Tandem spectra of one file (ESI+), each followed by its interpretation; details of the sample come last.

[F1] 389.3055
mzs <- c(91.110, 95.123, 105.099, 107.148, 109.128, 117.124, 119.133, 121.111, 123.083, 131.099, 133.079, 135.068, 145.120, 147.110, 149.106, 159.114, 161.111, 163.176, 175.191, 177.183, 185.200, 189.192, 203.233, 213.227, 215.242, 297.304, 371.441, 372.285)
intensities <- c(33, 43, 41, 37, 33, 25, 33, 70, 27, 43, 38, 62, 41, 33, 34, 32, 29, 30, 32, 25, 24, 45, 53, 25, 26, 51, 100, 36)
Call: Composition C25H41O3+; not identified further. This scan alone may not settle the call. Some main peaks are unassigned, so the spectrum may be mixed. RT 1174 s.

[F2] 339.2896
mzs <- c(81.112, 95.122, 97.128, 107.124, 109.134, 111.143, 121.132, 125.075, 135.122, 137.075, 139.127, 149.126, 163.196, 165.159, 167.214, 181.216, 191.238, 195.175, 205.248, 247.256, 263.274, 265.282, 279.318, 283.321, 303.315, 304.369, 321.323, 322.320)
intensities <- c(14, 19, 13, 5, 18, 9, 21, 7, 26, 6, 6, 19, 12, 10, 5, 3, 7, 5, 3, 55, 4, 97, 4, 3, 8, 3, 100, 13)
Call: Composition C21H39O3+; not identified further. This scan alone may not settle the call. Some main peaks are unassigned, so the spectrum may be mixed. RT 1163 s.

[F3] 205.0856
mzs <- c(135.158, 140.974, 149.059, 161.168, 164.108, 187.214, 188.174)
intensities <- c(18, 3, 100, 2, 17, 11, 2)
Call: Ion formula probably C12H13O3+. Estimated probability 0.71. RT 1133 s.
Fragment ions: 149.059 = C9H9O2+ (C3H4O lost)

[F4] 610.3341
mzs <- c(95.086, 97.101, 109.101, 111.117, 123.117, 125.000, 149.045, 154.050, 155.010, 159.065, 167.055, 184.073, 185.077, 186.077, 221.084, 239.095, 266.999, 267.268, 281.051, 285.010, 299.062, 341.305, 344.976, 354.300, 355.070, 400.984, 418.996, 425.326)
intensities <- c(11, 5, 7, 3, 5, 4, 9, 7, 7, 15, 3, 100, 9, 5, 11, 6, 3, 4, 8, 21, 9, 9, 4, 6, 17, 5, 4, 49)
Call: Reads as siloxane background ion. Estimated probability 0.95. RT 1171 s.

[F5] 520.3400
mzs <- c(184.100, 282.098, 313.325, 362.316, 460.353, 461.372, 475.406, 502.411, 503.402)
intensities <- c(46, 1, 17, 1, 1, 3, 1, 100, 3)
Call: Composition C26H51NO7P+; not identified further. This scan alone may not settle the call. Some main peaks are unassigned, so the spectrum may be mixed. RT 1165 s.

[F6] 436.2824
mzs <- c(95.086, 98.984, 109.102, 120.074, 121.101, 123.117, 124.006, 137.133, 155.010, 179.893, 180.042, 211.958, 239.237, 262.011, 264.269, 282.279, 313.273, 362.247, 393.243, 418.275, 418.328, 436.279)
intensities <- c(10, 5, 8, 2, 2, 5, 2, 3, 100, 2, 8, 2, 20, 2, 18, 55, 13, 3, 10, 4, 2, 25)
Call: A weak lead: LPE O-16:2, C21H42NO6P, [M+H]+. Estimated probability 0.68. RT 1165 s.
Fragment ions: 436.279 = precursor; 393.243 = C19H38O6P+ (C2H5N lost); 313.273 = C19H37O3+ (C2H6NO3P lost); 282.279 = C18H36NO+ (C3H7O5P lost); 264.269 = C18H34N+ (C3H9O6P lost); 239.237 = C16H31O+ (C5H12NO5P lost); 180.042 = C5H11NO4P+; 155.010 = C3H8O5P+; 123.117 = C9H15+; 109.102 = C8H13+; 98.984 = H4O4P+; 95.086 = C7H11+

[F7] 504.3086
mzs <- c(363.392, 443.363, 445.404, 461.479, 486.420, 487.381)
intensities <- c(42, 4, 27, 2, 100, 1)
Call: Composition C25H47NO7P+; not identified further. This scan alone may not settle the call. RT 1134 s.

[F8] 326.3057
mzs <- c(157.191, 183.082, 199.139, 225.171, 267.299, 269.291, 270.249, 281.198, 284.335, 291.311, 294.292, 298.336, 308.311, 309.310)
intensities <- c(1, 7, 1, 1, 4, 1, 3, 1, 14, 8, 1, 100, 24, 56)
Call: Composition C20H40NO2+; not identified further. This scan alone may not settle the call. Some main peaks are unassigned, so the spectrum may be mixed. RT 1111 s.

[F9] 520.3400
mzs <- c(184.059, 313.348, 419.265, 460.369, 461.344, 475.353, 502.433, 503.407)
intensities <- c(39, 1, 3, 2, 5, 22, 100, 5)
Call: Composition C26H51NO7P+; not identified further. This scan alone may not settle the call. Some main peaks are unassigned, so the spectrum may be mixed. RT 1103 s.

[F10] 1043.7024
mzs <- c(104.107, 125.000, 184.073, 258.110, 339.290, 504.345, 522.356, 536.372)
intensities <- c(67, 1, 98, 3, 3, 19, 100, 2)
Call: Composition C52H105N2O14P2+; not identified further. Estimated probability 0.99. RT 1188 s.
Fragment ions: 184.073 = C5H15NO4P+; 104.107 = C5H14NO+

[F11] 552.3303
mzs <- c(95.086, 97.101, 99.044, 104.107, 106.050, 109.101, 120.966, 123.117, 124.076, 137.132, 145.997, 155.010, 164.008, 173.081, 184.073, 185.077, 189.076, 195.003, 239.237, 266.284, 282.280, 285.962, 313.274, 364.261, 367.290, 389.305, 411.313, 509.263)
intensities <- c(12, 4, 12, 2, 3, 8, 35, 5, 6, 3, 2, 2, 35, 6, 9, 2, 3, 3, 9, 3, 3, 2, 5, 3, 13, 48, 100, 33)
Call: Ion formula probably C26H51NO9P+. Estimated probability 0.89. RT 1186 s.
Fragment ions: 411.313 = C24H43O5+ (C2H8NO4P lost); 389.305 = C25H41O3+ (CH10NO6P lost); 313.274 = C19H37O3+; 239.237 = C16H31O+; 184.073 = C5H15NO4P+; 173.081 = C8H13O4+; 124.076 = C7H10NO+; 123.117 = C9H15+; 109.101 = C8H13+; 99.044 = C5H7O2+; 97.101 = C7H13+; 95.086 = C7H11+

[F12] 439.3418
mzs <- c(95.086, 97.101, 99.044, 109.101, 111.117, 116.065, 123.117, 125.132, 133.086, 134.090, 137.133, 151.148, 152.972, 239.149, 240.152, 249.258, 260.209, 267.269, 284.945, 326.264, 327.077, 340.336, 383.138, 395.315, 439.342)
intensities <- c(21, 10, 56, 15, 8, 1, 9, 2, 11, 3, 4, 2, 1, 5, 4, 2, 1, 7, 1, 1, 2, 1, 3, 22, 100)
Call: Tentative formulas, best first: C26H47O5+, score 0.73. The first would be C26H46O5 as [M+H]+. Under C26H47O5+: main product ions: 395.315 C24H43O4+, 267.269 C18H35O+, 249.258 C18H33+, 137.133 C10H17+, 123.117 C9H15+, 111.117 C8H15+, 109.101 C8H13+, 99.044 C5H7O2+, 97.101 C7H13+, 95.086 C7H11+. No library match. RT 1181 s.

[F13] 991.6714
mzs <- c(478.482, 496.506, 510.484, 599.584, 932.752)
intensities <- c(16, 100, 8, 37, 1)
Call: Composition C48H101N2O14P2+; not identified further. This scan alone may not settle the call. Estimated probability 0.97. RT 1117 s.
Fragment ions: 496.506 = C32H66NO2+

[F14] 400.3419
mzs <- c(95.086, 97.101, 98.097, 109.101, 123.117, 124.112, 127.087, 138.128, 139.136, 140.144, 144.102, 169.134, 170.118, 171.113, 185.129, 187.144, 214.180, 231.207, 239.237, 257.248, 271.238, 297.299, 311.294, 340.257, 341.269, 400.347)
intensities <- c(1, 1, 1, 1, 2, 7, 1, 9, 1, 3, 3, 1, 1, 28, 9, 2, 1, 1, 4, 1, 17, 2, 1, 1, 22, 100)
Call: Losses from the precursor: C3H9N to 341.269. By mass alone: 140.144 C9H18N+, 138.128 C9H16N+, 124.112 C8H14N+, 123.117 C9H15+. No confident formula. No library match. RT 1099 s.

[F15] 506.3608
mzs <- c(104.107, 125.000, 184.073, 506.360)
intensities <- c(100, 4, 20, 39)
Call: Likely the lipid LPC O-18:2 (C26H52NO6P, [M+H]+). Estimated probability 0.77. RT 1104 s.
Fragment ions: 506.360 = precursor; 184.073 = C5H15NO4P+; 104.107 = C5H14NO+

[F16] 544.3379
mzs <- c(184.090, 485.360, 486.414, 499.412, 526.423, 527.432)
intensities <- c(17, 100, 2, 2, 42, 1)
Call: Composition C26H52NNaO7P+; not identified further. This scan alone may not settle the call. Some main peaks are unassigned, so the spectrum may be mixed. RT 1154 s.

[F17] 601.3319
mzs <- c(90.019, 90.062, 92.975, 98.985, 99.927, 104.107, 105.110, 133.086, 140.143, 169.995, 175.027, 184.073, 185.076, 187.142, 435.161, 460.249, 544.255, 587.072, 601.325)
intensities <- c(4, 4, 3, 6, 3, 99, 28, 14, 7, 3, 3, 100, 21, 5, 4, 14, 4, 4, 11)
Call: By mass alone: 140.143 C9H18N+, 104.107 C5H14NO+. Possible markers: 104.107 (choline). No confident formula. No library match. RT 1131 s.

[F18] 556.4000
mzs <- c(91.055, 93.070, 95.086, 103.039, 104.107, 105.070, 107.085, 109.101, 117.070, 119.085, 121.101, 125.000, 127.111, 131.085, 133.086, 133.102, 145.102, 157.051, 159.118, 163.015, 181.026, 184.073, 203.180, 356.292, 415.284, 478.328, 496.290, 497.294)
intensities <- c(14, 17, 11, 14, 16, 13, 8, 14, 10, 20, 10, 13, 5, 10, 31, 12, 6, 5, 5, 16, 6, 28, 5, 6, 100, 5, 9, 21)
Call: By mass alone: 145.102 C11H13+, 133.102 C10H13+, 119.085 C9H11+, 109.101 C8H13+, 105.070 C8H9+, 104.107 C5H14NO+, 103.039 C4H7O3+, 95.086 C7H11+, 93.070 C7H9+, 91.055 C7H7+. Possible markers: 104.107 (choline). Tentative formulas, best first: C34H54NO5+, score 0.41. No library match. RT 1149 s.

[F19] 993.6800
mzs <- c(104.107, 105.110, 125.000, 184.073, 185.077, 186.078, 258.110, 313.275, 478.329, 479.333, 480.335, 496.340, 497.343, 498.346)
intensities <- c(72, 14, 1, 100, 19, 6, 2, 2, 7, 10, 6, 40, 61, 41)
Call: Ion formula probably C48H101N2O14P2+. What was isolated is the M+2 isotope of that ion. Estimated probability 0.73. RT 1117 s.

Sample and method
Species: Mus musculus; MERS coronavirus
Mass spectrometer: LTQ Orbitrap Velos
Sample: dose: 5x10^4 pfu; strain: C57BL/6J-hDPP4; material: lung; time: day 2; method: lipidomics LC-MS/MS positive mode, LTQ Orbitrap Velos, HSS T3; treatment: icMERS-CoV MA1 infection, 5x10^4 pfu
Project: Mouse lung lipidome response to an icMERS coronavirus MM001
